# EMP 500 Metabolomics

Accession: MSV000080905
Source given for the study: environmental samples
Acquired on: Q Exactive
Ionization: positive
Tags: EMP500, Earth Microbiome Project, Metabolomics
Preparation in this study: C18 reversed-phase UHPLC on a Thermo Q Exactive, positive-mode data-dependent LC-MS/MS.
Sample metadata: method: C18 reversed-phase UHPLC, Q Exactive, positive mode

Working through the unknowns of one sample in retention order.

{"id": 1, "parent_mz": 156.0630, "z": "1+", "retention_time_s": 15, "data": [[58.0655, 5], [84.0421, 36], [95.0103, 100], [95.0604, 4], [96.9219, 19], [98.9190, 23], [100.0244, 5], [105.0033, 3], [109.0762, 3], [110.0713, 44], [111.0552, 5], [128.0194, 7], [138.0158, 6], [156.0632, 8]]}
Ion C5H11NNaO3+, likely [M+Na]+ of C5H11NO3; structure open. Estimated probability 0.89.
Assigned peaks: 58.0655: C3H8N+ (C2H3NaO3 lost) | 84.0421: C2H7NNaO+ (C3H4O2 lost) | 95.0103: C3H4NaO2+ (C2H7NO lost) | 156.0632: C5H11NNaO3+ precursor

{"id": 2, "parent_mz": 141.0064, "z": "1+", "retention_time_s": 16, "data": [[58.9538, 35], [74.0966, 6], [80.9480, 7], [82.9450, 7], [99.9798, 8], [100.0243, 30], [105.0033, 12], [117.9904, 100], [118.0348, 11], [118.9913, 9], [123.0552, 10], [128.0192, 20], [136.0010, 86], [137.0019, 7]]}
Likely magnesium adduct ion: MgC4H6N2Cl+. Estimated probability 0.69.

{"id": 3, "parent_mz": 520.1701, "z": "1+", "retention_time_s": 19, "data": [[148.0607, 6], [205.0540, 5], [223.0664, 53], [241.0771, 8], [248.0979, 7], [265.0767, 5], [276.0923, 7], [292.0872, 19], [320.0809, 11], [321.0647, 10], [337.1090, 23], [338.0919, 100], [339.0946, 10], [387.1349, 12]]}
Unassigned.

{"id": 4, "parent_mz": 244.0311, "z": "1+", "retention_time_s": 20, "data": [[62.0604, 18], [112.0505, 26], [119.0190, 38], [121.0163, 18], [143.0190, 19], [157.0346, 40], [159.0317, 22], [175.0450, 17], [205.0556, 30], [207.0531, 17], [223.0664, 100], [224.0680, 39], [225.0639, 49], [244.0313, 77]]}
No annotation.

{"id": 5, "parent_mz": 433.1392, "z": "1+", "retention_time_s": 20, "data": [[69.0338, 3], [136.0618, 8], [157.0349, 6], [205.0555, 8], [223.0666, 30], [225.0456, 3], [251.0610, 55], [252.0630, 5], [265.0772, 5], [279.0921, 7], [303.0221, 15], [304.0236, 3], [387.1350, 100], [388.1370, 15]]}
Neutral losses: CH2O2 to 387.1350. Low-mass fragments fit 136.0618 C5H6N5+.

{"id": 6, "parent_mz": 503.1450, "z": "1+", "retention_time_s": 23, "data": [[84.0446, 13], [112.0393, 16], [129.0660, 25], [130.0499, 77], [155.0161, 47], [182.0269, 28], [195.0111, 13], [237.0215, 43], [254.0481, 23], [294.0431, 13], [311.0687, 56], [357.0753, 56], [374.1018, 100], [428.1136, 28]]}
Neutral losses: C2H5NO2 to 428.1136, C5H7NO3 to 374.1018. Low-mass fragments fit 130.0499 C5H8NO3+, 129.0660 C5H9N2O2+, 112.0393 C5H6NO2+, 84.0446 C4H6NO+. Tentative formulas, best first: C22H28N2NaO8S+, score 0.22.

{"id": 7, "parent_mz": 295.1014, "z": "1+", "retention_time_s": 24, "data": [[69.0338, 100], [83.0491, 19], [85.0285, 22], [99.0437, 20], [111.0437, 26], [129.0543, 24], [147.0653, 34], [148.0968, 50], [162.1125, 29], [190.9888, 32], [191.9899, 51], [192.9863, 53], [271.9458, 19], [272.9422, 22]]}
Low-mass fragments fit 148.0968 C6H14NO3+, 85.0285 C4H5O2+, 83.0491 C5H7O+, 69.0338 C4H5O+.

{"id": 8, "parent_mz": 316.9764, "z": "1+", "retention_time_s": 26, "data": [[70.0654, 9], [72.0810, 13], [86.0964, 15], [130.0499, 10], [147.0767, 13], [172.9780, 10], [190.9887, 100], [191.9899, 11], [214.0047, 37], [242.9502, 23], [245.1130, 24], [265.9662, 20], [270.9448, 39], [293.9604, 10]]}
Likely inorganic or metal-containing ion. This scan alone may not settle the call. Estimated probability 0.63.

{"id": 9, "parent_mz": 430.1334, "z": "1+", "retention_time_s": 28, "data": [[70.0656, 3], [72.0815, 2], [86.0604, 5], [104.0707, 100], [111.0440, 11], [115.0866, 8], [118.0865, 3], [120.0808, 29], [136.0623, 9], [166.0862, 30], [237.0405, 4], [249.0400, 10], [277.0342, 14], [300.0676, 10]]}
Low-mass fragments fit 120.0808 C8H10N+, 115.0866 C5H11N2O+, 111.0440 C6H7O2+, 104.0707 C4H10NO2+, 86.0604 C4H8NO+. Tentative formulas, best first: C23H20N5O2S+, score 0.12.

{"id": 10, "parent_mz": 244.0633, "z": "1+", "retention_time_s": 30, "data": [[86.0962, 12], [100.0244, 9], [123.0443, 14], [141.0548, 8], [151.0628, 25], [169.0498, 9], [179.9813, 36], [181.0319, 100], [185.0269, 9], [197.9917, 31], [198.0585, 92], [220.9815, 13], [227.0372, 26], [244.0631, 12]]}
Ion C10H14NO4S+, likely [M+H]+ of C10H13NO4S; structure open. Estimated probability 0.82.
Assigned peaks: 123.0443: C7H7O2+ | 141.0548: C7H9O3+ | 151.0628: C8H9NO2+• | 169.0498: C8H9O4+ (C2H5NS lost) | 181.0319: C9H9O2S+ (CH5NO2 lost) | 185.0269: C8H9O3S+ (C2H5NO lost) | 198.0585: C9H12NO2S+ (CH2O2 lost) | 227.0372: C10H11O4S+ (NH3 lost) | 244.0631: C10H14NO4S+ precursor

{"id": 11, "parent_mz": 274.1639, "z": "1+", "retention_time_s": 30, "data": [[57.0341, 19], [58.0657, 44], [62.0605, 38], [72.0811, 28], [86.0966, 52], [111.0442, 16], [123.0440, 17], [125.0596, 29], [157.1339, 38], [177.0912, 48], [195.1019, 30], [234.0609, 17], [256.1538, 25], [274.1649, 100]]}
Neutral losses: H2O to 256.1538. Tentative formulas, best first: C13H24NO5+, score 0.84. Top candidate: [M+H]+ of C13H23NO5. Assuming C13H24NO5+: assigned ions: 256.1538 C13H22NO4+, 195.1019 C11H15O3+, 177.0912 C11H13O2+, 125.0596 C7H9O2+, 123.0440 C7H7O2+, 111.0442 C6H7O2+, 86.0966 C5H12N+, 72.0811 C4H10N+, 62.0605 C2H8NO+, 58.0657 C3H8N+, 57.0341 C3H5O+.

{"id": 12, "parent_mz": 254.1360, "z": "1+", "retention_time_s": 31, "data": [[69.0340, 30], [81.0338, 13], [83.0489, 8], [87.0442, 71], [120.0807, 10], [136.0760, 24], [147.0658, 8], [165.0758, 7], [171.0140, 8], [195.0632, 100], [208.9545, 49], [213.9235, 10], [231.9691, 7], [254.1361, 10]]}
Tentatively the lipid CAR 4:0 (C11H21NO4, [M+Na]+). This ion alone may not settle the call. Estimated probability 0.64.
Assigned peaks: 69.0340: C4H5O+ | 81.0338: C5H5O+ | 83.0489: C5H7O+ | 87.0442: C4H7O2+ | 120.0807: C8H10N+ | 136.0760: C8H10NO+ | 147.0658: C6H11O4+ | 195.0632: C8H12NaO4+ (C3H9N lost) | 254.1361: C11H21NNaO4+ precursor

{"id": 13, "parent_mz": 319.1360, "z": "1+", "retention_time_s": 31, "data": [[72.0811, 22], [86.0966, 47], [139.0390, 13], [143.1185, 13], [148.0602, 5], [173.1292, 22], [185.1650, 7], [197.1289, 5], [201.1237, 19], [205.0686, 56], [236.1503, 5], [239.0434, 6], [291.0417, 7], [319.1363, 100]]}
Low-mass fragments fit 139.0390 C7H7O3+, 86.0966 C5H12N+, 72.0811 C4H10N+.

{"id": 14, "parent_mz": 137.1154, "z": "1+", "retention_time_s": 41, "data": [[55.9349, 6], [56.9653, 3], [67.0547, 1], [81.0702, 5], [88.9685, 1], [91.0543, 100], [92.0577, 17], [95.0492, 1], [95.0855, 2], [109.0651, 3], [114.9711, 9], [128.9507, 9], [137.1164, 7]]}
No confident match or formula.

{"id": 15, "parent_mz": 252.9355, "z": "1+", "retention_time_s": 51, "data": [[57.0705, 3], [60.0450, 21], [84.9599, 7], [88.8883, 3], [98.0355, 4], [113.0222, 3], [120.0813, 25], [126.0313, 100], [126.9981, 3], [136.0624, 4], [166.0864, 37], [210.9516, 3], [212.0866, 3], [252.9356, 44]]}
No annotation.
